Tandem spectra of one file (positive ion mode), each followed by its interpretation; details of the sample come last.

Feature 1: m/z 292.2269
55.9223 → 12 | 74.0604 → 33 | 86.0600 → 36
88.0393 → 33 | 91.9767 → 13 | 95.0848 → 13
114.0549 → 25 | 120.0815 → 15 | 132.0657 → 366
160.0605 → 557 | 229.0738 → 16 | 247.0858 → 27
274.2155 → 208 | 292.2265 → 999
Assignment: Ion formula probably C18H30NO2+. Retention time: 4.0 min.

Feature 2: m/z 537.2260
75.9907 → 54 | 100.0912 → 46 | 135.0804 → 954 C9H11O+
173.0961 → 308 C12H13O+ | 177.0330 → 75 | 207.0835 → 68 C12H15OS+
209.1170 → 999 C12H17O3+ | 240.1255 → 58 | 268.7889 → 64
527.0435 → 59
Assignment: Likely formula C26H36N2O8S ([M+H]+, ion C26H37N2O8S+). (p = 0.83). Retention time: 3.6 min.
Structure candidates for C26H36N2O8S [M+H]+, most likely first: CC(C)(c1ccc(OCC(O)CO)cc1)c1ccc(OCC(O)CSCC(N)C(=O)NCC(=O)O)cc1 (in silico): 16% | none of these: 84%

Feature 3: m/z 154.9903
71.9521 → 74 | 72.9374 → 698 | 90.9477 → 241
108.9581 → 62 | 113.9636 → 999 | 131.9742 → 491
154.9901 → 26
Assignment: Likely inorganic or metal-containing ion. (p = 0.80). Retention time: 4.0 min.

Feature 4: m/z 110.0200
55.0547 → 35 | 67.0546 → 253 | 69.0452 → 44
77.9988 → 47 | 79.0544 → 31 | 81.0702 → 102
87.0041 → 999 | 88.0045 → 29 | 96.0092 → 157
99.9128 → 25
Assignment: No confident match or formula. Retention time: 4.1 min.

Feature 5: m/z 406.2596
59.0518 → 49 | 72.9461 → 52 | 103.8614 → 63
144.0164 → 61 | 182.1000 → 55 | 183.9645 → 60
260.2009 → 602 C17H26NO+ | 406.2594 → 999 C23H36NO5+ precursor
Assignment: Ion formula probably C23H36NO5+. This scan alone may not settle the call. (p = 0.73). Retention time: 4.0 min.

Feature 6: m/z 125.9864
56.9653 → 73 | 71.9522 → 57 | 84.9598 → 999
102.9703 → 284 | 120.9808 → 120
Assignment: Probably not a sample metabolite as such: calcium adduct ion, CaC3H4NO2+. (p = 0.65). Retention time: 4.1 min.

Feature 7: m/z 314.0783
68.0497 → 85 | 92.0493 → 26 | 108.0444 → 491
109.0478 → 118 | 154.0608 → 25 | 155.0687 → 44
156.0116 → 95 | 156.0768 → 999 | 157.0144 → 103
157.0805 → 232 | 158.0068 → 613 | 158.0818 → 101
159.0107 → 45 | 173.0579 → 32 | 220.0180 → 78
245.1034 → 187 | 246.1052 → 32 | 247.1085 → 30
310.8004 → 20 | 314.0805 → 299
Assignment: Fragments with one fitting formula: 156.0768 C6H10N3O2+, 108.0444 C6H6NO+, 68.0497 C4H6N+. Retention time: 3.7 min.

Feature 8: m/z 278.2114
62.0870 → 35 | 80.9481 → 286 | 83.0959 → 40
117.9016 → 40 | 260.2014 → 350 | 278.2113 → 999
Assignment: Likely formula C17H27NO2 ([M+H]+, ion C17H28NO2+). Retention time: 3.8 min.

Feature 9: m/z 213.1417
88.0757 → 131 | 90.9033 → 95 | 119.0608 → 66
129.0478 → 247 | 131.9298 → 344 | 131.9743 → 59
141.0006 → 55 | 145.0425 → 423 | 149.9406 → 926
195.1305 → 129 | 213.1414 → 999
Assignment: Precursor loses H2O to 195.1305. Retention time: 3.6 min.

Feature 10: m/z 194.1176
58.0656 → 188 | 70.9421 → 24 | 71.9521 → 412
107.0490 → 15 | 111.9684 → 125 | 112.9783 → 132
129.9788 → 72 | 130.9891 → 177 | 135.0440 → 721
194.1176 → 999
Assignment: Likely formula C11H16NO2 ([M]+, ion C11H16NO2+). Retention time: 3.7 min.

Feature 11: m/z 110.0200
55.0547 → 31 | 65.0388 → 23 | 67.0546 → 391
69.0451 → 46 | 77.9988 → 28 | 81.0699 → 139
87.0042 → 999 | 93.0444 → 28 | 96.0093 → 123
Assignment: Probably not a sample metabolite as such: magnesium adduct ion, MgC2H4N3O+. This scan alone may not settle the call. (p = 0.90). Retention time: 3.6 min.

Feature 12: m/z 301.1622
65.0558 → 23 | 66.9269 → 26 | 109.1009 → 141 C8H13+
112.0996 → 50 | 255.1572 → 126 C12H24NaO4+ (CH2O2 lost) | 301.1621 → 999 C13H26NaO6+ precursor
Assignment: Ion formula probably C13H26NaO6+. (p = 0.50). Retention time: 3.6 min.

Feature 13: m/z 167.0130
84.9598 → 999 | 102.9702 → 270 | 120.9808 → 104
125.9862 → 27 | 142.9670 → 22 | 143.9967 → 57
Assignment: Likely inorganic or metal-containing ion. (p = 0.80). Retention time: 4.1 min.

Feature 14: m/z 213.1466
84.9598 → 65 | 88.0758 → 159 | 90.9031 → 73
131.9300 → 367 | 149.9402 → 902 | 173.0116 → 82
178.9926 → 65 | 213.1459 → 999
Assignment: Likely inorganic or metal-containing ion. (p = 0.80). Retention time: 4.0 min.

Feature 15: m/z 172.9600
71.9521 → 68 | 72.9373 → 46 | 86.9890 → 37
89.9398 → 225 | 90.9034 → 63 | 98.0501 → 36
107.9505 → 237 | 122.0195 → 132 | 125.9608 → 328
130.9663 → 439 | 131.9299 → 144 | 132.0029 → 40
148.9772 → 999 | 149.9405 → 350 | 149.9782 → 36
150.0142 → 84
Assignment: Likely inorganic or metal-containing ion. (p = 0.80). Retention time: 3.7 min.

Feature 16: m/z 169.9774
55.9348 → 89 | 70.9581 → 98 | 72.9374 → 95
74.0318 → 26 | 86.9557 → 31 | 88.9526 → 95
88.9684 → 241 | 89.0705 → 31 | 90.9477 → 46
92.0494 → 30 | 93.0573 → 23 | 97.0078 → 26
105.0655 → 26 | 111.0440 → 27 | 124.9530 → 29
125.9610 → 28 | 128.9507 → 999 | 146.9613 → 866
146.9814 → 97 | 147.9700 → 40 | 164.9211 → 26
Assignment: Likely inorganic or metal-containing ion. (p = 0.80). Retention time: 3.7 min.

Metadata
Species: Homo sapiens
Mass spectrometer: Q Exactive
Method: C18 positive mode Q Exactive
Time: Visit1
Material: blood plasma
Extract: methanol-water (4:1)
Sampling clock time: 17:20
Clinical group: sleep deprivation
Data set: ONR Primary - Human-Plasma
Keywords: GNPS, metabolomics, sleep, humans
